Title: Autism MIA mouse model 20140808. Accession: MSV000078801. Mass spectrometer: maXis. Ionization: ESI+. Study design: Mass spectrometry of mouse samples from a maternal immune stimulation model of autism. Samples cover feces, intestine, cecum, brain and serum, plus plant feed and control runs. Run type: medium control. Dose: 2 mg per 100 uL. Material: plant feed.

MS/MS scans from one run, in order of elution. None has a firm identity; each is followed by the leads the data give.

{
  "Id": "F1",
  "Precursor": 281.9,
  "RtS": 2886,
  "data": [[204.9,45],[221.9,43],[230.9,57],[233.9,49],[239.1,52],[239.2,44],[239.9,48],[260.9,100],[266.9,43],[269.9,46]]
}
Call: Reads as inorganic or metal-containing ion. Confidence 0.65.

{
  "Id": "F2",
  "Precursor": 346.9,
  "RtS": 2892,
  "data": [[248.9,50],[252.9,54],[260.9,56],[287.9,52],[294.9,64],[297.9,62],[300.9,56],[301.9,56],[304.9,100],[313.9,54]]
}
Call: Reads as inorganic or metal-containing ion. Confidence 0.65.

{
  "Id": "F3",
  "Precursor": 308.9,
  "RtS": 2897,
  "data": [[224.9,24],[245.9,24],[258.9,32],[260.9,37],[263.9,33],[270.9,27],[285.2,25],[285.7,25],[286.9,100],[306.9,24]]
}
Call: Reads as inorganic or metal-containing ion. Confidence 0.65.

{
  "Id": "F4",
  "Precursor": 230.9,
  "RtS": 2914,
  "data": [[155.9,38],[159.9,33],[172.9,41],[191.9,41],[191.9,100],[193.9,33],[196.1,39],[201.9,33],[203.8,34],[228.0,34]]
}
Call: Reads as inorganic or metal-containing ion. Confidence 0.65.

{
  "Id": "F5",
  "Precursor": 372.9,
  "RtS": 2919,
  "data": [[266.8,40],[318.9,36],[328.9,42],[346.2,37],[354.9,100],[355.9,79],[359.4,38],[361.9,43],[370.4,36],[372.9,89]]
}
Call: Reads as inorganic or metal-containing ion. Confidence 0.65.

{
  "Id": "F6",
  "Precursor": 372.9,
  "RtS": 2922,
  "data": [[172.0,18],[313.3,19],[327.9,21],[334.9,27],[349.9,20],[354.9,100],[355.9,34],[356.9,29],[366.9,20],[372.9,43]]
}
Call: Reads as inorganic or metal-containing ion. Confidence 0.65.

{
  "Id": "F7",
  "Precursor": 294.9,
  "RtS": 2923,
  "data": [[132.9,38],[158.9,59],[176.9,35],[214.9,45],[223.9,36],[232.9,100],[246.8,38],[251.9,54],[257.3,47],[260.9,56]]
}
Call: Reads as inorganic or metal-containing ion. Confidence 0.65.

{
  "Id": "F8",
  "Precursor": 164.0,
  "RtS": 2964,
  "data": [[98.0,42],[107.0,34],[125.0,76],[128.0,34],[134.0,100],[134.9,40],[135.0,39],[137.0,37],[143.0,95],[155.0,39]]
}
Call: Reads as inorganic or metal-containing ion. Confidence 0.65.

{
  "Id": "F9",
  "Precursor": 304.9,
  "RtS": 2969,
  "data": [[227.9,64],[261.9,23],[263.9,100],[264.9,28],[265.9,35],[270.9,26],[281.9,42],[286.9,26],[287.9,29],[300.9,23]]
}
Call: Reads as inorganic or metal-containing ion. Confidence 0.65.

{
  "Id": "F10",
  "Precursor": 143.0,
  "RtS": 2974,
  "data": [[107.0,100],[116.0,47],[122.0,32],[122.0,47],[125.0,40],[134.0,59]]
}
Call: Reads as inorganic or metal-containing ion. Confidence 0.80.

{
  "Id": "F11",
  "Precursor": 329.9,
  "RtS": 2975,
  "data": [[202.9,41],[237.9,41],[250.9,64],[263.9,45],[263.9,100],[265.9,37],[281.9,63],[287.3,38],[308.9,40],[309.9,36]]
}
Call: Reads as inorganic or metal-containing ion. Confidence 0.65.
